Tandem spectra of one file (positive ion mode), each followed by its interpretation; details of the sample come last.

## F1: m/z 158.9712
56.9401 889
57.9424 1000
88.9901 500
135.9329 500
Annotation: Likely inorganic or metal-containing ion. Confidence 0.65. Retention time: 1782 s. Energy setting: 20.

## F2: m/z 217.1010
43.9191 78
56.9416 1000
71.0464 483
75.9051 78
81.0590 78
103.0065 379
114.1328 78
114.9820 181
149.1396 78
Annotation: Likely inorganic or metal-containing ion. This scan alone may not settle the call. Confidence 0.78. Retention time: 1782 s. Energy setting: 20.

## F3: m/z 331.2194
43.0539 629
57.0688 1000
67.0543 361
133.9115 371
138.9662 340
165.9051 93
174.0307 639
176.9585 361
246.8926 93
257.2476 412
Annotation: Low-mass fragments fit 57.0688 C4H9+, 43.0539 C3H7+. Retention time: 1783 s. Energy setting: 20.

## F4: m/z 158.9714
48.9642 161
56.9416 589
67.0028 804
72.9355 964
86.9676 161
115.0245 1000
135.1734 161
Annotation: Likely inorganic or metal-containing ion. This scan alone may not settle the call. Confidence 0.78. Retention time: 1783 s. Energy setting: 20.

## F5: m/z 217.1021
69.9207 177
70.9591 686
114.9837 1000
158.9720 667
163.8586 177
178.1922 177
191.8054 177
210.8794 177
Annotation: Likely inorganic or metal-containing ion. Confidence 0.80. Retention time: 1783 s. Energy setting: 20.

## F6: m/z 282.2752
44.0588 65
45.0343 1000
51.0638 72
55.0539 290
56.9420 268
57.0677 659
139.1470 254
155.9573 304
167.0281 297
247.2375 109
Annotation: The ion is C18H36NO+. This scan alone may not settle the call. Confidence 0.96. Retention time: 1783 s. Energy setting: 20.
Annotated peaks: 45.0343 C2H5O+ | 55.0539 C4H7+ | 57.0677 C4H9+ | 139.1470 C10H19+

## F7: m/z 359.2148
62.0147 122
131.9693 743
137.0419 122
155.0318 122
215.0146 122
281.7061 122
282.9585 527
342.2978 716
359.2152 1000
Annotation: Tentative composition C22H31O4+. This scan alone may not settle the call. Some main peaks are unassigned, so the spectrum may be mixed. Retention time: 1783 s. Energy setting: 20.

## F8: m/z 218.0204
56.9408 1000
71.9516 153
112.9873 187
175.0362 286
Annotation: Likely inorganic or metal-containing ion. Confidence 0.65. Retention time: 1783 s. Energy setting: 20.

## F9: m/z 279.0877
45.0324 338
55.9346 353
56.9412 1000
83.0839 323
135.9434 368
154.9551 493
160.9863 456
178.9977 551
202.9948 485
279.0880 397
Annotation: Low-mass fragments fit 83.0839 C6H11+, 45.0324 C2H5O+. Retention time: 1783 s. Energy setting: 20.

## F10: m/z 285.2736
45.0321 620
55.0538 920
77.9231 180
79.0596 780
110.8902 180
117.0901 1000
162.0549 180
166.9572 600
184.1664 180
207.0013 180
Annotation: Low-mass fragments fit 55.0538 C4H7+, 45.0321 C2H5O+. Retention time: 1784 s. Energy setting: 20.

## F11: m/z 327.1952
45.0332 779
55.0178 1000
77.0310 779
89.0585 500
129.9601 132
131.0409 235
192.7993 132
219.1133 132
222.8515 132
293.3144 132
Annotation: Low-mass fragments fit 89.0585 C4H9O2+, 55.0178 C3H3O+, 45.0332 C2H5O+. Often a marker: 89.0585 (polyethylene glycol unit); isomers are possible. Retention time: 1784 s. Energy setting: 20.

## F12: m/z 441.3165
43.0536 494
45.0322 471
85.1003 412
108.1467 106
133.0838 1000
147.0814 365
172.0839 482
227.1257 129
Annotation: Tentative formulas, best first: C23H46NaO6+ (94% of fragment height). Low-mass fragments fit 85.1003 C6H13+, 45.0322 C2H5O+, 43.0536 C3H7+. Retention time: 1784 s. Energy setting: 20.

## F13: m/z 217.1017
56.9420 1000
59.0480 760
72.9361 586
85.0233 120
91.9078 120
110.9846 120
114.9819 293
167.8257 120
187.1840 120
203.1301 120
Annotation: Likely inorganic or metal-containing ion. This scan alone may not settle the call. Confidence 0.78. Retention time: 1785 s. Energy setting: 20.

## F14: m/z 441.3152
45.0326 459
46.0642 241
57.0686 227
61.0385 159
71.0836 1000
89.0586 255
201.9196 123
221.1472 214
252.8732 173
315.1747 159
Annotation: Low-mass fragments fit 89.0586 C4H9O2+, 71.0836 C5H11+, 57.0686 C4H9+, 46.0642 C2H8N+, 45.0326 C2H5O+. Often a marker: 89.0586 (polyethylene glycol unit); isomers are possible. Retention time: 1785 s. Energy setting: 20.

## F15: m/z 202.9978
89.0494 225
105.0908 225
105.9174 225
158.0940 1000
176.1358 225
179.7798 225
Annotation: Likely inorganic or metal-containing ion. This scan alone may not settle the call. Confidence 0.76. Retention time: 1785 s. Energy setting: 20.

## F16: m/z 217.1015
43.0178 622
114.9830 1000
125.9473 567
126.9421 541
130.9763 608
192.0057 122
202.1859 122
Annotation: Likely inorganic or metal-containing ion. This scan alone may not settle the call. Confidence 0.78. Retention time: 1785 s. Energy setting: 20.

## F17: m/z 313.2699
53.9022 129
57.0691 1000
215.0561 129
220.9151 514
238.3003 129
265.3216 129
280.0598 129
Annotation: Tentative composition C19H37O3+. This scan alone may not settle the call. Some main peaks are unassigned, so the spectrum may be mixed. Retention time: 1785 s. Energy setting: 20.

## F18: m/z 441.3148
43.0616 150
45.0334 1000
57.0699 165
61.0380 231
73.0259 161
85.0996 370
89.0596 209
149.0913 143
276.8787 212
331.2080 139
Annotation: Low-mass fragments fit 89.0596 C4H9O2+, 85.0996 C6H13+, 57.0699 C4H9+, 45.0334 C2H5O+. Often a marker: 89.0596 (polyethylene glycol unit); isomers are possible. Retention time: 1785 s. Energy setting: 20.

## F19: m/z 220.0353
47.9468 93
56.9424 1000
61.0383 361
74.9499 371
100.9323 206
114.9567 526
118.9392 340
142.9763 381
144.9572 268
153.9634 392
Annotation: Likely inorganic or metal-containing ion. Confidence 0.65. Retention time: 1786 s. Energy setting: 20.

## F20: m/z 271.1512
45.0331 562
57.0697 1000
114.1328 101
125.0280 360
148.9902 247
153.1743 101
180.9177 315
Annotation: Low-mass fragments fit 57.0697 C4H9+, 45.0331 C2H5O+. Retention time: 1786 s. Energy setting: 20.

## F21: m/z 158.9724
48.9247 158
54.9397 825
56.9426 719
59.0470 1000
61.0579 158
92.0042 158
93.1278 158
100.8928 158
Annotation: Likely inorganic or metal-containing ion. This scan alone may not settle the call. Confidence 0.76. Retention time: 1786 s. Energy setting: 20.

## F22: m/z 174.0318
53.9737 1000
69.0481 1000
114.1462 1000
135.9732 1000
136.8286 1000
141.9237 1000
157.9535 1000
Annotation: Likely inorganic or metal-containing ion. Confidence 0.65. Retention time: 1786 s. Energy setting: 20.

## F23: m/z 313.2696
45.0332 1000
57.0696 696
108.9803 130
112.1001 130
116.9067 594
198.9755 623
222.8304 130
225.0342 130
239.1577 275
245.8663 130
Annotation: Tentative composition C19H37O3+. This scan alone may not settle the call. Some main peaks are unassigned, so the spectrum may be mixed. Retention time: 1786 s. Energy setting: 20.

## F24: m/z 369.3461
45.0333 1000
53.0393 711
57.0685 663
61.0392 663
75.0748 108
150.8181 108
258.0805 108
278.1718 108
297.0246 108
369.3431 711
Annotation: Tentative formulas, best first: C22H45N2O2+ (60% of fragment height). If right, neutral C22H44N2O2, [M+H]+. If C22H45N2O2+: fragment formulas: 57.0685 C4H9+, 53.0393 C4H5+, 45.0333 C2H5O+. Retention time: 1787 s. Energy setting: 20.

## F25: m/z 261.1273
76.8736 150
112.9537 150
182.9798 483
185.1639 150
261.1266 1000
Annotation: Tentative composition C10H22NaO6+. Another ion of the same compound would help confirm this. The spectrum may be mixed. Retention time: 1787 s. Energy setting: 20.

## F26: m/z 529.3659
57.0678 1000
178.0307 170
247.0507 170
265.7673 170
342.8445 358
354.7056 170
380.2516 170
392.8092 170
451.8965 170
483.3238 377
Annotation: Losses from the precursor: C2H6O to 483.3238. Low-mass fragments fit 57.0678 C4H9+. Retention time: 1787 s. Energy setting: 20.

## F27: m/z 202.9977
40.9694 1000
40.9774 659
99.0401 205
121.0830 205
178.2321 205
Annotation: Likely inorganic or metal-containing ion. This scan alone may not settle the call. Confidence 0.78. Retention time: 1788 s. Energy setting: 20.

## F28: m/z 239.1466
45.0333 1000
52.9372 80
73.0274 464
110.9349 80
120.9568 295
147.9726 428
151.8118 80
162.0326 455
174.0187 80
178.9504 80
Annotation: Likely formula C10H22O6 ([M+H]+, ion C10H23O6+). This scan alone may not settle the call. Confidence 0.92. Retention time: 1788 s. Energy setting: 20.
Annotated peaks: 45.0333 C2H5O+ | 73.0274 C3H5O2+
Ranked candidates for C10H22O6 [M+H]+: pentaethylene glycol, OCCOCCOCCOCCOCCO: 27% | other: 73%

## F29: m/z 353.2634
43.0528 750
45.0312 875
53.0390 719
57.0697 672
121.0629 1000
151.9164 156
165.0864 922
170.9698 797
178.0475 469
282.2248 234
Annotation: Low-mass fragments fit 57.0697 C4H9+, 53.0390 C4H5+, 43.0528 C3H7+. Retention time: 1788 s. Energy setting: 20.

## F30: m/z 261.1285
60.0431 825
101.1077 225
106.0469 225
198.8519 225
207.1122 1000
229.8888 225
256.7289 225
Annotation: Tentative composition C10H22NaO6+. Another ion of the same compound would help confirm this. Some main peaks are unassigned, so the spectrum may be mixed. Retention time: 1788 s. Energy setting: 20.

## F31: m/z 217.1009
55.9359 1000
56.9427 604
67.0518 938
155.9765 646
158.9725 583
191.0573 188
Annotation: Likely inorganic or metal-containing ion. This scan alone may not settle the call. Confidence 0.77. The spectrum may be mixed. Retention time: 1788 s. Energy setting: 20.

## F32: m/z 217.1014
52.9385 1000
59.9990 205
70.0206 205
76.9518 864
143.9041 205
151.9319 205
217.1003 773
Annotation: Likely inorganic or metal-containing ion. This scan alone may not settle the call. Confidence 0.78. Retention time: 1788 s. Energy setting: 20.

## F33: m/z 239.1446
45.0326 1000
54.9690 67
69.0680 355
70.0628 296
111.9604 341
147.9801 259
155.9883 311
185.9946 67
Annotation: Tentatively pentaethylene glycol, OCCOCCOCCOCCOCCO (C10H22O6, [M+H]+). This scan alone may not settle the call. Confidence 0.69. Retention time: 1788 s. Energy setting: 20.
Annotated peaks: 45.0326 C2H5O+ | 69.0680 C5H9+
Ranked candidates for C10H22O6 [M+H]+: pentaethylene glycol, OCCOCCOCCOCCOCCO: 69% | other: 31%

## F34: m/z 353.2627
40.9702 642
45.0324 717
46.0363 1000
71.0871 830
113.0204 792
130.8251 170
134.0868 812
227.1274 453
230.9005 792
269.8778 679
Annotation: Low-mass fragments fit 71.0871 C5H11+, 45.0324 C2H5O+. Retention time: 1789 s. Energy setting: 20.

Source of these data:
Organism: Homo sapiens
Mass spectrometer: Bruker TIMS tof MS
Extract: FASP filtrate
Material: urine
Run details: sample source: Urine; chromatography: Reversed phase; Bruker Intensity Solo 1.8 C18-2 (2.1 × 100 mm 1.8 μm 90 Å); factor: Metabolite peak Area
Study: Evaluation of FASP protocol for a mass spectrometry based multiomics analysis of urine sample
